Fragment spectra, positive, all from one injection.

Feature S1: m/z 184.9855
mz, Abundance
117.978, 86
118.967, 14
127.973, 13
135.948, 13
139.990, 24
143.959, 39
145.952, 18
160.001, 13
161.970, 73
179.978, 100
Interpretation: Reads as inorganic or metal-containing ion. RT = 0.8 min

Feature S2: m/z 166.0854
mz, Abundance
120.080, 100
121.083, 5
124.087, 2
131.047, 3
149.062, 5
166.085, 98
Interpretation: Likely Phenylalanine, NC(Cc1ccccc1)C(=O)O (C9H11NO2, [M+H]+). RT = 0.9 min.
Ranked candidates for C9H11NO2 [M+H]+: Phenylalanine, NC(Cc1ccccc1)C(=O)O (88%); other (12%)
Peak assignments: m/z 166.085 precursor; m/z 120.080 C8H10N+ phenylalanine immonium

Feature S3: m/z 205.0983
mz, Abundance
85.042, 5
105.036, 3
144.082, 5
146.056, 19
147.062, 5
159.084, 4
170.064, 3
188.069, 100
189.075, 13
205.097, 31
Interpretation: Tentatively Tryptophan, NC(Cc1c[nH]c2ccccc12)C(=O)O (C11H12N2O2, [M+H]+). This scan alone may not settle the call. RT = 1.7 min.
Ranked candidates for C11H12N2O2 [M+H]+: Tryptophan, NC(Cc1c[nH]c2ccccc12)C(=O)O (53%); other (47%)
Peak assignments: m/z 205.097 precursor; m/z 188.069 C11H10NO2+ loss of NH3; m/z 144.082 C10H10N+ loss of CH3NO2

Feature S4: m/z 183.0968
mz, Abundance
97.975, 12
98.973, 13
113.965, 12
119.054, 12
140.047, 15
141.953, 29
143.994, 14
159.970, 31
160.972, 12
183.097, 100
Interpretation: Reads as inorganic or metal-containing ion. This scan alone may not settle the call. RT = 1.8 min

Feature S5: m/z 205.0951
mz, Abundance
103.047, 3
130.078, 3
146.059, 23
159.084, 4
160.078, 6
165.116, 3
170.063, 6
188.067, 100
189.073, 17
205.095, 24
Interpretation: Best ion formula, uncertain: C9H14N2NaO2+. Another ion of the same compound would help confirm this. RT = 1.8 min.
Peak assignments: m/z 205.095 precursor; m/z 188.067 C9H11NNaO2+ loss of NH3; m/z 146.059 C9H8NO+ loss of H6NNaO

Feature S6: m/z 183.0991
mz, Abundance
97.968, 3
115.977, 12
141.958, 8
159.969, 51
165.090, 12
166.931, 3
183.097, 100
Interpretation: Best ion formula, uncertain: C6H11N6O+. This scan alone may not settle the call. RT = 1.8 min

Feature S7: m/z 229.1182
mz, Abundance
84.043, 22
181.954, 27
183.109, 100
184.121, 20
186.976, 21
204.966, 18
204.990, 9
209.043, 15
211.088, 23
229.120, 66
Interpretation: Ion formula C10H17N2O4+; adduct and structure open. This scan alone may not settle the call. RT = 1.8 min

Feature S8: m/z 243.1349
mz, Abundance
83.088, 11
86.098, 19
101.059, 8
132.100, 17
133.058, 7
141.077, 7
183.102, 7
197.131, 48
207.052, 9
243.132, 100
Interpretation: Best ion formula, uncertain: C11H19N2O4+. This scan alone may not settle the call. RT = 2.4 min

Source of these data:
Species: Homo sapiens
Acquired on: maXis
Preparation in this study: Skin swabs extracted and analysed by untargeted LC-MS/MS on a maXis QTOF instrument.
Run details: clinical group: healthy; material: skin swab
Data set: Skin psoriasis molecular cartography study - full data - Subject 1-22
Tags: Skin, Psoriasis
Repository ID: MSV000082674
